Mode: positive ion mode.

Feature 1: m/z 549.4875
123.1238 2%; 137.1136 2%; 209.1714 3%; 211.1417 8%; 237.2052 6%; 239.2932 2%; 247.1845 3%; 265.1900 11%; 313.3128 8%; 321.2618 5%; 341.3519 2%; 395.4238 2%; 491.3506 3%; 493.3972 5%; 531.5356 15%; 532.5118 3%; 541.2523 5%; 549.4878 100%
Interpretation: Ion formula C35H65O4+; adduct and structure open. This scan alone may not settle the call. RT 44.3 min.

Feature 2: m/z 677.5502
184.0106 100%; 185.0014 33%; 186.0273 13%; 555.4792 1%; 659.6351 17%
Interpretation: Likely inorganic or metal-containing ion. This scan alone may not settle the call. RT 44.7 min.

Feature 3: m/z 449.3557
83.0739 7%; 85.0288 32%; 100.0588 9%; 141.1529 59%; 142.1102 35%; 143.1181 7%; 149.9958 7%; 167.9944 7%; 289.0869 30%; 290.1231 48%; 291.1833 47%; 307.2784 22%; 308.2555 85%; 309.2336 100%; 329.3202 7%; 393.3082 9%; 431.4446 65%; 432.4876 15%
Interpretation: By mass alone: 143.1181 C7H15N2O+, 85.0288 C4H5O2+. RT 44.3 min.

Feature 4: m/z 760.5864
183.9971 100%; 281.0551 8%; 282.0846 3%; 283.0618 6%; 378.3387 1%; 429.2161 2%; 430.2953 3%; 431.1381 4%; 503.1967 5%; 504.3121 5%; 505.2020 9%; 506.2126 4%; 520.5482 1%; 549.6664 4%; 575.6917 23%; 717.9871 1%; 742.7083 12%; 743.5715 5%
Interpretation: Ion formula probably C42H83NO8P+. This scan alone may not settle the call. Some main peaks are unassigned, so the spectrum may be mixed. RT 44.3 min.

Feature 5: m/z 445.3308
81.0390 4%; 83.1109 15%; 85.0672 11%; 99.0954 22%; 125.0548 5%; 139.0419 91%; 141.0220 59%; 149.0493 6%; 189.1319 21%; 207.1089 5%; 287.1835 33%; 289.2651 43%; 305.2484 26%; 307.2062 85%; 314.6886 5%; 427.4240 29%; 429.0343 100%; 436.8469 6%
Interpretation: Ion formula probably C28H45O4+. This scan alone may not settle the call. Some main peaks are unassigned, so the spectrum may be mixed. RT 43.5 min.

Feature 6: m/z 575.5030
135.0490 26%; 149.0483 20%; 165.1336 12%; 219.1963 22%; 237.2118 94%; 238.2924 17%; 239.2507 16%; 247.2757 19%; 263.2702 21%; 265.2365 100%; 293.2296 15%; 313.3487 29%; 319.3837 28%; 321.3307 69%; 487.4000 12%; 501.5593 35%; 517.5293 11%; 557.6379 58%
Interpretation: Ion formula probably C37H67O4+. This scan alone may not settle the call. RT 43.7 min.

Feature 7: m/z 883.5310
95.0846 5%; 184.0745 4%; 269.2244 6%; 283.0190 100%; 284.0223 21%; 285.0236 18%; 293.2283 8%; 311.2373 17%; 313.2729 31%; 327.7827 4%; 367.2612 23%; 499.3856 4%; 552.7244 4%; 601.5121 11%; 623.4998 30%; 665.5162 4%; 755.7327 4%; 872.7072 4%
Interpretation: A weak lead: PI 36:3, C45H81O13P, [M+Na]+. RT 43.4 min.
Assigned peaks: 95.0846 = C7H11+; 283.0190 = C6H13NaO9P+; 311.2373 = C22H31O+; 313.2729 = C19H37O3+

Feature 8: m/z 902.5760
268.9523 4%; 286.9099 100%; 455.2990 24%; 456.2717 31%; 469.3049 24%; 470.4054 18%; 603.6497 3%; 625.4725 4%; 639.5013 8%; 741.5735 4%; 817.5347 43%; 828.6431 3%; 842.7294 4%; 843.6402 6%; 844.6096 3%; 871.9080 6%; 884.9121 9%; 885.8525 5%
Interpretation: Ion formula probably C47H85NO13P+. This ion alone may not settle the call. RT 44.2 min.

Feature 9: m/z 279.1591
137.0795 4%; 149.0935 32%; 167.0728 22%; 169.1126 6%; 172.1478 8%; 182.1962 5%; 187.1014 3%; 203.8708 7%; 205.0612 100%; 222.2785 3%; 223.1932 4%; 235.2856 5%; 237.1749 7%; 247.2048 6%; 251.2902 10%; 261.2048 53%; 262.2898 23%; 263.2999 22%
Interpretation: Ion formula probably C16H23O4+. This scan alone may not settle the call. Some main peaks are unassigned, so the spectrum may be mixed. RT 43.6 min.

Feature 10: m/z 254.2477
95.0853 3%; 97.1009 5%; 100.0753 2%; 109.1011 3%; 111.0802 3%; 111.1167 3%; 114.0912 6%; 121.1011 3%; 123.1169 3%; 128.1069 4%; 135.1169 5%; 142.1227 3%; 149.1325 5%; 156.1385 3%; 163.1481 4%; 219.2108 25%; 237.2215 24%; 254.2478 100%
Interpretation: A weak lead: FA 16:1 amide, C16H31NO, [M+H]+. RT 43.7 min.
Assigned peaks: 95.0853 = C7H11+; 97.1009 = C7H13+; 100.0753 = C5H10NO+; 109.1011 = C8H13+; 111.0802 = C7H11O+; 111.1167 = C8H15+; 114.0912 = C6H12NO+; 121.1011 = C9H13+; 123.1169 = C9H15+; 128.1069 = C7H14NO+; 135.1169 = C10H15+; 142.1227 = C8H16NO+; 156.1385 = C9H18NO+ loss of C7H14; 219.2108 = C16H27+ loss of H2O + NH3; 237.2215 = C16H29O+ loss of NH3; 254.2478 = C16H32NO+ (precursor)

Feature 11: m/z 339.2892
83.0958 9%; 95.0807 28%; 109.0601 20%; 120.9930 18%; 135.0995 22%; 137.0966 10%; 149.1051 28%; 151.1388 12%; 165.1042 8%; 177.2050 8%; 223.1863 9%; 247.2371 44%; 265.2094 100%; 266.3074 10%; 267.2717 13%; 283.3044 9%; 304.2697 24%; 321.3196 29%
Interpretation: Ion formula C21H39O3+; adduct and structure open. This scan alone may not settle the call. RT 43.9 min.

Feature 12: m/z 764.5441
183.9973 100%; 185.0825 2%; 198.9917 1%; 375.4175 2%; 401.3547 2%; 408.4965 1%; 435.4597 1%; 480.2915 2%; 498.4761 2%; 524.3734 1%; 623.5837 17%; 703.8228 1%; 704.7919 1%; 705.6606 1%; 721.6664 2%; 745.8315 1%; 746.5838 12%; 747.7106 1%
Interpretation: Ion formula probably C40H79NO10P+. This ion alone may not settle the call. Some main peaks are unassigned, so the spectrum may be mixed. RT 44.5 min.

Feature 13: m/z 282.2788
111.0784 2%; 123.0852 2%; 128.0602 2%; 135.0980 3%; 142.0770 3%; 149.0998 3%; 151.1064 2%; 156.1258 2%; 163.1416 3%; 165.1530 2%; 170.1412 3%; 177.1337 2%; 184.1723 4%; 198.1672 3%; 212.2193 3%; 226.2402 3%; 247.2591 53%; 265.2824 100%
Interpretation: Ion formula probably C18H36NO+. Some main peaks are unassigned, so the spectrum may be mixed. RT 43.4 min.

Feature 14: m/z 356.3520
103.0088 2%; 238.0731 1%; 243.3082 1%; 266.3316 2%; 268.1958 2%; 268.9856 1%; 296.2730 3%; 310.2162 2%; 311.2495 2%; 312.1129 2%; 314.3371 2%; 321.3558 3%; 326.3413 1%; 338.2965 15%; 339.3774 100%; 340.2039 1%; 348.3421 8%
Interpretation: Ion formula C22H46NO2+; adduct and structure open. Some main peaks are unassigned, so the spectrum may be mixed. RT 45.0 min.

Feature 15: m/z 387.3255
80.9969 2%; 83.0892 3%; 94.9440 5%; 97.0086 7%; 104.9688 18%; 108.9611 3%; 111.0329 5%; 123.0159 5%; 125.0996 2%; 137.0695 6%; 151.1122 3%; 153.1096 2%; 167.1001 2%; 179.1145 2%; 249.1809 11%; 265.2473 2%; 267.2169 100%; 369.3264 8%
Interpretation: Ion formula C26H43O2+; adduct and structure open. This scan alone may not settle the call. Some main peaks are unassigned, so the spectrum may be mixed. RT 43.8 min.

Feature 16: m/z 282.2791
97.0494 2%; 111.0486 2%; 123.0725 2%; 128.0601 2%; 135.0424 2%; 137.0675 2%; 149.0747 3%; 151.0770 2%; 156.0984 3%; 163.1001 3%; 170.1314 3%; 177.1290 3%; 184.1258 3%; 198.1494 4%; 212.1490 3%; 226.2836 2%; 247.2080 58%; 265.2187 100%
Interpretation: Ion formula probably C18H36NO+. This scan alone may not settle the call. Some main peaks are unassigned, so the spectrum may be mixed. RT 44.4 min.

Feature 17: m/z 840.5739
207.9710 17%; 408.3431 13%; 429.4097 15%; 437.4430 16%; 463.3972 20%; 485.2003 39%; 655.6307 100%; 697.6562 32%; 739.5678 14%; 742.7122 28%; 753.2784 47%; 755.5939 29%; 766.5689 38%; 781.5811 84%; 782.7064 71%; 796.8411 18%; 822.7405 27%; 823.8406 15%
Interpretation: Ion formula probably C46H83NO10P+. RT 44.3 min.

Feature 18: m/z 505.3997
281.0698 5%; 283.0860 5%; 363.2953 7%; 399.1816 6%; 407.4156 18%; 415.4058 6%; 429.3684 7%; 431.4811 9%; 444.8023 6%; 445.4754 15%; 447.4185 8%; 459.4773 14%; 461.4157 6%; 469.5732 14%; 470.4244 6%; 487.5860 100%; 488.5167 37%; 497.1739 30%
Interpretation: Ion formula probably C30H53N2O4+. This scan alone may not settle the call. RT 43.6 min.

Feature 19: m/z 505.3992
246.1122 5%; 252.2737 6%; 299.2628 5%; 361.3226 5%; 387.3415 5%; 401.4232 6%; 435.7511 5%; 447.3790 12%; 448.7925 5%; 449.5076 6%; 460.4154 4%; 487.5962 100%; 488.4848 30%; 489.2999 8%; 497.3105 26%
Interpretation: Ion formula probably C30H53N2O4+. This scan alone may not settle the call. RT 44.5 min.

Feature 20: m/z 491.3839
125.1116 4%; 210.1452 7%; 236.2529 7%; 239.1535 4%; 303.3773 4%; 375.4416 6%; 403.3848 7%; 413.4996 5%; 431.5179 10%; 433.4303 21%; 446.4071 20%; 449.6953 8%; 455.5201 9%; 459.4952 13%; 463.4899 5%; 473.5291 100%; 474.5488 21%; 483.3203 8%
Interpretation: Ion formula probably C29H51N2O4+. This scan alone may not settle the call. Some main peaks are unassigned, so the spectrum may be mixed. RT 44.9 min.

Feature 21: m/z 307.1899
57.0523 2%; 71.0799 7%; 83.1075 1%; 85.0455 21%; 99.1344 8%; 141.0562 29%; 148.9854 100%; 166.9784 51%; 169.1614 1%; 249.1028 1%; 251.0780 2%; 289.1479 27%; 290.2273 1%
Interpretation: Ion formula C18H27O4+; adduct and structure open. This scan alone may not settle the call. Some main peaks are unassigned, so the spectrum may be mixed. RT 45.0 min.

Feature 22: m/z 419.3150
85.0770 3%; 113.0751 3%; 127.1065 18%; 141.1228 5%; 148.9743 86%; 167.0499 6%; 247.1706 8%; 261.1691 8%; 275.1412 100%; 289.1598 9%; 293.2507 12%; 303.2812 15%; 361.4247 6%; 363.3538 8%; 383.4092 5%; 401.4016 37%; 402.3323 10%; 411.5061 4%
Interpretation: Ion formula C26H43O4+; adduct and structure open. This scan alone may not settle the call. Some main peaks are unassigned, so the spectrum may be mixed. RT 43.7 min.

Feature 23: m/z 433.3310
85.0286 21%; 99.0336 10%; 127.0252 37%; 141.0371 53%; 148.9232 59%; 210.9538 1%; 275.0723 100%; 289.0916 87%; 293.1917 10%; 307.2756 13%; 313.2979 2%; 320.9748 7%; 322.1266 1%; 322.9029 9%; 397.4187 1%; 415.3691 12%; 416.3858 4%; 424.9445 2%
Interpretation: Ion formula probably C27H45O4+. This scan alone may not settle the call. Some main peaks are unassigned, so the spectrum may be mixed. RT 45.1 min.

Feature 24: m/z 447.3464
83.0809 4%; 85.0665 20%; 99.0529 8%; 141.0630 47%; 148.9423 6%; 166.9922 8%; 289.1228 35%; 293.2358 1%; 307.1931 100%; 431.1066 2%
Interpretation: Ion formula probably C28H47O4+. This scan alone may not settle the call. Some main peaks are unassigned, so the spectrum may be mixed. RT 44.1 min.

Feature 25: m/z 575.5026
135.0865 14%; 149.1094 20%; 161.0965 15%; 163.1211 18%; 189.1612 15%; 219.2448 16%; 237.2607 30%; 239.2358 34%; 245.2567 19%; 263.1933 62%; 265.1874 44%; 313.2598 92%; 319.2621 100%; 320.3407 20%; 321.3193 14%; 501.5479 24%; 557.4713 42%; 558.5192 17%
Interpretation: Ion formula probably C37H67O4+. RT 44.8 min.

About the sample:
Source: Homo sapiens
Mass spectrometer: LTQ Orbitrap Velos
Study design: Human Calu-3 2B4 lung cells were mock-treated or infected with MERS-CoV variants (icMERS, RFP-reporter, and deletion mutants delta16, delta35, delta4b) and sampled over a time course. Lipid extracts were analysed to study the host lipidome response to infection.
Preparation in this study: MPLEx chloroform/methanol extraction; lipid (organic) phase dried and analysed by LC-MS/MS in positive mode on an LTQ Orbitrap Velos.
Time: 7 hours
Method: lipidomics, positive mode
Material: Calu-3 2B4 cells
Treatment: icMERS-CoV infection
Dataset: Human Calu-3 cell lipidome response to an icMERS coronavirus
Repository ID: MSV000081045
